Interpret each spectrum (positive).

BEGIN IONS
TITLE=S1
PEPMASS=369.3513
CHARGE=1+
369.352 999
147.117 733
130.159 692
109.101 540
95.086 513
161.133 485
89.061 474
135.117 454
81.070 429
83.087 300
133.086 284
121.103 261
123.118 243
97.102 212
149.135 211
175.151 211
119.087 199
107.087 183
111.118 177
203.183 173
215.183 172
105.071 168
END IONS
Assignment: Ion formula C27H45+; adduct and structure open. This scan alone may not settle the call. It comes off at 128 s.

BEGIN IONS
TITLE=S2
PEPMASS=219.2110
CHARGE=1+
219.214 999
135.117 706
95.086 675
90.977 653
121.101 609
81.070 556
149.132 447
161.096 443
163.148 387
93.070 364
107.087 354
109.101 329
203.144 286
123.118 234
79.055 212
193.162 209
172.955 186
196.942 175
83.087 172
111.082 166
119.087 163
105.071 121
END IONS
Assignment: Precursor loses C4H8 to 163.148. Small ions: 163.148 C12H19+, 149.132 C11H17+, 109.101 C8H13+, 105.071 C8H9+, 95.086 C7H11+, 93.070 C7H9+, 81.070 C6H9+, 79.055 C6H7+. It comes off at 100 s.

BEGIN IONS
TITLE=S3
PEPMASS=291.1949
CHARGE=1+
161.060 999 C10H9O2+ (C8H18O lost)
179.071 213 C10H11O3+ (C8H16 lost)
162.063 160
97.006 101
81.071 75
133.066 72
215.071 61
95.086 60 C7H11+ (C11H16O3 lost)
291.199 32 C18H27O3+ precursor
83.050 30
232.932 28
197.059 23
107.087 20
END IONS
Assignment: Ion formula probably C18H27O3+. The call may need more than this one scan. Estimated probability 0.57. It comes off at 89 s.

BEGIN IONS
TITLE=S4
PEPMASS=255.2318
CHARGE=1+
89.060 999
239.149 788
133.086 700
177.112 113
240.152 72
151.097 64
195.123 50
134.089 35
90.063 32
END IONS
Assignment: Ion formula probably C16H31O2+. This scan alone may not settle the call. Some main peaks are unassigned, so the spectrum may be mixed. It comes off at 133 s.

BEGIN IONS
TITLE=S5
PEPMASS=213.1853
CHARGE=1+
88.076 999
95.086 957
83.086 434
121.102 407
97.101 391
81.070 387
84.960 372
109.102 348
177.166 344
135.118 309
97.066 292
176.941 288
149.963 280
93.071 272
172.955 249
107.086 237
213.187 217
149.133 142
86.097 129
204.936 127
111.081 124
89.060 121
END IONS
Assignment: Small ions: 111.081 C7H11O+, 97.101 C7H13+, 97.066 C6H9O+, 95.086 C7H11+, 89.060 C4H9O2+, 83.086 C6H11+, 81.070 C6H9+. It comes off at 120 s.

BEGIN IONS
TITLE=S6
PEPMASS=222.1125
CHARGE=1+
222.113 999 C12H16NO3+ precursor
119.049 397 C8H7O+ (C4H9NO2 lost)
178.123 345 C11H16NO+ (CO2 lost)
163.039 310 C9H7O3+ (C3H9N lost)
95.086 240 C7H11+ (C5H5NO3 lost)
155.975 222
205.195 204
200.973 183
81.070 173 C6H9+ (C6H7NO3 lost)
109.101 164 C8H13+ (C4H3NO3 lost)
93.070 156 C7H9+ (C5H7NO3 lost)
177.957 154
83.086 133 C6H11+ (C6H5NO3 lost)
135.117 130
121.101 127
135.044 126 C8H7O2+ (C4H9NO lost)
107.086 104 C8H11+ (C4H5NO3 lost)
79.055 100 C6H7+ (C6H9NO3 lost)
91.055 97 C7H7+ (C5H9NO3 lost)
149.134 95
111.081 91 C7H11O+ (C5H5NO2 lost)
123.118 88
END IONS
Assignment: Ion formula probably C12H16NO3+. Estimated probability 0.89. It comes off at 123 s.
Ranked candidates for C12H16NO3 [M]+: C[N+](C)(C)C(C(=O)O)C(=O)c1ccccc1 (in silico): 14%; C[N+](C)(C)CC(=O)c1ccc(C(=O)O)cc1 (in silico): 3%; other: 83%

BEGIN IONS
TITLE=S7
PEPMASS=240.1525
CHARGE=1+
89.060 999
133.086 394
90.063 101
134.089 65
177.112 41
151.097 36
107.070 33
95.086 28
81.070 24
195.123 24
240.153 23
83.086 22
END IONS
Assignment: Ion C10H23O6+, likely [M+H]+ of C10H22O6; structure open. What was isolated is the M+1 isotope of that ion. Estimated probability 0.77. It comes off at 126 s.

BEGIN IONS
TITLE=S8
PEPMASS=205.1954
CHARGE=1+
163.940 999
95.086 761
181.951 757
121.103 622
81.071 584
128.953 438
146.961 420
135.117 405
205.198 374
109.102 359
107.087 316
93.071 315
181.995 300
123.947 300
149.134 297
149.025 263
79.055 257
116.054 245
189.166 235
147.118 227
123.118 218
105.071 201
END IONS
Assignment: Ion formula C15H25+; adduct and structure open. Possibly formed in the source. It comes off at 112 s.

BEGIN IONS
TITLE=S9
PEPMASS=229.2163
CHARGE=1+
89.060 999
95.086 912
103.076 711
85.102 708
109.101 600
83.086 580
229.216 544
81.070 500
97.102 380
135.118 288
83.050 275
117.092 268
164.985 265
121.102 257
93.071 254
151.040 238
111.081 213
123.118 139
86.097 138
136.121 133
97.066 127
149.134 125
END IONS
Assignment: Small ions: 97.102 C7H13+, 89.060 C4H9O2+, 85.102 C6H13+, 83.086 C6H11+. Often a marker: 89.060 (polyethylene glycol unit); isomers are possible. It comes off at 89 s.

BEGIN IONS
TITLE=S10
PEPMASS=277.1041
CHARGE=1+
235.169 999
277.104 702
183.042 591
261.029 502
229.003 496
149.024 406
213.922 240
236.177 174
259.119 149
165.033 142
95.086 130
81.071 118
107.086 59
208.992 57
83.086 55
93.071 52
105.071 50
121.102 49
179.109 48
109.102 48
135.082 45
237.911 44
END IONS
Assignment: Ion formula probably C10H22KO6+. Another ion of the same compound would help confirm this. It comes off at 123 s.

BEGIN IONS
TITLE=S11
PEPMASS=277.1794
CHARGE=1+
235.169 999 C15H23O2+ (C2H2O lost)
277.180 844 C17H25O3+ precursor
149.023 623 C8H5O3+ (C9H20 lost)
233.073 303
183.043 215
251.084 190
229.003 189
163.028 168
81.070 162 C6H9+ (C11H16O3 lost)
261.029 157
236.176 155 C15H24O2+•
95.087 151
179.109 141
93.071 129 C7H9+ (C10H16O3 lost)
213.926 129
207.057 124
135.118 107
121.103 104
255.130 93
149.098 90
107.087 90
235.148 74
END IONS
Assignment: Ion formula C17H25O3+; adduct and structure open. This scan alone may not settle the call. Estimated probability 0.97. It comes off at 90 s.

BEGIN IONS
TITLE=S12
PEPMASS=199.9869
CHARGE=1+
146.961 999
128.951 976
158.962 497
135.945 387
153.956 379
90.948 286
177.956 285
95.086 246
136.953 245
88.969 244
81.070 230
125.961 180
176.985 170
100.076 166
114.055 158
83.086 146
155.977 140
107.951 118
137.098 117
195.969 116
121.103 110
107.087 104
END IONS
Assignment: Likely inorganic or metal-containing ion. Estimated probability 0.80. It comes off at 124 s.

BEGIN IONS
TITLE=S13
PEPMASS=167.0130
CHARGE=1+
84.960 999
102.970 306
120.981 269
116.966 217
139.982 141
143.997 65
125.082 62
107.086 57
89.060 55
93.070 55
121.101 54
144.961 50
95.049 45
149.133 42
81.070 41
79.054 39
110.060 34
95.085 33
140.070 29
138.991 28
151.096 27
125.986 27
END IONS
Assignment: Likely inorganic or metal-containing ion. This scan alone may not settle the call. Estimated probability 0.78. It comes off at 94 s.

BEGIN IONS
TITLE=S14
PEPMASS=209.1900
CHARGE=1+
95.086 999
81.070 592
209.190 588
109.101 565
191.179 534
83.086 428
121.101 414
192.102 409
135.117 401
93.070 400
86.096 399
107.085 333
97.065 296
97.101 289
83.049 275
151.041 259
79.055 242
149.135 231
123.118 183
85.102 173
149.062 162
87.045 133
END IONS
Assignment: Precursor loses H2O to 191.179. Small ions: 109.101 C8H13+, 107.085 C8H11+, 97.101 C7H13+, 95.086 C7H11+, 93.070 C7H9+, 85.102 C6H13+, 83.086 C6H11+, 83.049 C5H7O+, 81.070 C6H9+, 79.055 C6H7+. It comes off at 119 s.

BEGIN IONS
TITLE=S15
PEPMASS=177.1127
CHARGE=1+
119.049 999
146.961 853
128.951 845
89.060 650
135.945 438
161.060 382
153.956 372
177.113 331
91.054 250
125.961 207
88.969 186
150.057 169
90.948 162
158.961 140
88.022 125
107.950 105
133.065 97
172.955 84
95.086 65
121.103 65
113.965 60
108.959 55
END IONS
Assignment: Ion formula probably C8H17O4+. Some main peaks are unassigned, so the spectrum may be mixed. It comes off at 84 s.

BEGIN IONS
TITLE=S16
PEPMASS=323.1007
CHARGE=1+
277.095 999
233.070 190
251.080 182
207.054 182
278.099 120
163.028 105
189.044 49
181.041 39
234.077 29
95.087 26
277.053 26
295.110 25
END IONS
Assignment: Likely metal adduct ion. Estimated probability 0.51. It comes off at 132 s.

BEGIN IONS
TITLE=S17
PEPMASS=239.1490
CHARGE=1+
89.060 999 C4H9O2+ (piece *CCOCCO)
133.086 434 C6H13O3+ (piece *CCOCCOCCO)
95.086 117 C7H11+ (C3H12O6 lost)
81.070 93 C6H9+ (C4H14O6 lost)
239.149 91 C10H23O6+ precursor
195.123 68 C8H19O5+ (C2H4O lost)
109.101 66 C8H13+ (C2H10O6 lost)
83.086 64 C6H11+ (C4H12O6 lost)
90.063 55
85.101 53 C6H13+ (C4H10O6 lost)
177.112 46 C8H17O4+ (piece *CCOCCOCCOCCO)
151.097 38
97.101 36
107.070 36
134.089 34
121.101 28
205.195 28
123.117 25
135.117 25
END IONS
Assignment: Likely pentaethylene glycol, OCCOCCOCCOCCOCCO (C10H22O6, [M+H]+). Estimated probability 0.86. It comes off at 92 s.
Ranked candidates for C10H22O6 [M+H]+: pentaethylene glycol, OCCOCCOCCOCCOCCO: 86%; other: 14%

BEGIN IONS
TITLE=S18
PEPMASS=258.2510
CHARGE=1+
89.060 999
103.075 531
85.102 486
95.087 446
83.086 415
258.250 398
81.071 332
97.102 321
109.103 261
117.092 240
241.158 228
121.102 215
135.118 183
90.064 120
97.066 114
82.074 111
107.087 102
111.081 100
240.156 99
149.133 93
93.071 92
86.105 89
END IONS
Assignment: Not annotated. It comes off at 93 s.

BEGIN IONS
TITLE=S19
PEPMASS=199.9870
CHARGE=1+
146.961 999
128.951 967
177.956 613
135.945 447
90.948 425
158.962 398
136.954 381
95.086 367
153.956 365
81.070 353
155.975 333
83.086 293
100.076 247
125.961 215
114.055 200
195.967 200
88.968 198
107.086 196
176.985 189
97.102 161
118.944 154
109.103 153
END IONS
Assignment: Likely inorganic or metal-containing ion. Estimated probability 0.80. It comes off at 88 s.

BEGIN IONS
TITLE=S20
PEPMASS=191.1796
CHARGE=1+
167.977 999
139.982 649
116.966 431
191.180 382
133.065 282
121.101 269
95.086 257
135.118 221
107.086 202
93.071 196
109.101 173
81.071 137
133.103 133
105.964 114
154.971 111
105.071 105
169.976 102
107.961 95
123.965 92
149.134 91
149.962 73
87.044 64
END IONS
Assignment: Ion formula C14H23+; adduct and structure open. Another ion of the same compound would help confirm this. Some main peaks are unassigned, so the spectrum may be mixed. It comes off at 90 s.

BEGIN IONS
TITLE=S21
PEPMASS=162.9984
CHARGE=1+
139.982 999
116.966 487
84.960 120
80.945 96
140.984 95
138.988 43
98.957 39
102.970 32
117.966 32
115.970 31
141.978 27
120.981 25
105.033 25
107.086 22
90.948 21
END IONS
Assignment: Likely inorganic or metal-containing ion. Estimated probability 0.80. It comes off at 95 s.

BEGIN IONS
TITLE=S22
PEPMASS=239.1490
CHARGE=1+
89.060 999 C4H9O2+ (C6H14O4 lost)
133.086 452 C6H13O3+ (C4H10O3 lost)
239.149 104 C10H23O6+ precursor
90.063 53
177.112 49 C8H17O4+ (C2H6O2 lost)
134.089 37
151.096 33
195.123 28
107.070 20
END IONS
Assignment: Likely pentaethylene glycol, OCCOCCOCCOCCOCCO or a close isomer (C10H22O6, [M+H]+). Estimated probability 0.81. It comes off at 132 s.
Ranked candidates for C10H22O6 [M+H]+: pentaethylene glycol, OCCOCCOCCOCCOCCO: 45%; other: 55%

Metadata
Listed for the study as a whole: Homo sapiens, Propionibacterium acnes
Acquired on: Q Exactive
Preparation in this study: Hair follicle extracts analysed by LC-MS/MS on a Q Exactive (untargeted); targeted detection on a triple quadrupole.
Dataset: hair follicles propimycin detection
Repository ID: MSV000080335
